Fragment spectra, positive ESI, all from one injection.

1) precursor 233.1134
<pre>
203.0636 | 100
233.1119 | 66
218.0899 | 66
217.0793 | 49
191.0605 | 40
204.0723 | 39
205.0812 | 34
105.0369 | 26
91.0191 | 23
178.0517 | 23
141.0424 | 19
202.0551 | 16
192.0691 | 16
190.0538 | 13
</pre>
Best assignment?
Losses from the precursor: C2H4 to 205.0812. It comes off at 2.7 min.

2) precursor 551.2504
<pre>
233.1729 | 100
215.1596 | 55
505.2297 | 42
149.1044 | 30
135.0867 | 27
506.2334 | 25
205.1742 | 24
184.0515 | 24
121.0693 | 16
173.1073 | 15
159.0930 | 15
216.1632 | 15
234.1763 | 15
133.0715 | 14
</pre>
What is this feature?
Fragments with one fitting formula: 173.1073 C11H13N2+. It comes off at 3.3 min.

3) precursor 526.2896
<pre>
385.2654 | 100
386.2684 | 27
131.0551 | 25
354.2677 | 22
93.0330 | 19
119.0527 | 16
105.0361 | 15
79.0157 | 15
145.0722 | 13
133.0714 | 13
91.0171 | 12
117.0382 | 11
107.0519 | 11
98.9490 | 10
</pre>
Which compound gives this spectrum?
Fragments with one fitting formula: 93.0330 C6H5O+. It comes off at 3.3 min.

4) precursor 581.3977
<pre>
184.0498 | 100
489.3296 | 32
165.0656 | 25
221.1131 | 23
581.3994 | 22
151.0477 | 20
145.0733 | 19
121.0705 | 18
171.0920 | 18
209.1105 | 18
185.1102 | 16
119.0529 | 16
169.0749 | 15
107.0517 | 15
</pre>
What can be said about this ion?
Fragments with one fitting formula: 171.0920 C11H11N2+. It comes off at 3.3 min.

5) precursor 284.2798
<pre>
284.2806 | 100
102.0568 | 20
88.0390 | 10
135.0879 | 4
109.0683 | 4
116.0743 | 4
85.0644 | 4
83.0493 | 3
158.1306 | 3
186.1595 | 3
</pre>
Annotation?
Fragments with one fitting formula: 83.0493 C5H7O+. It comes off at 4.1 min.

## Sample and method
Organism or sample type: Pseudo-nitzschia multistriata
MS platform: impact HD
Material: cells (endometabolome)
Dataset: Pseudo-nitzschia multistriata
MassIVE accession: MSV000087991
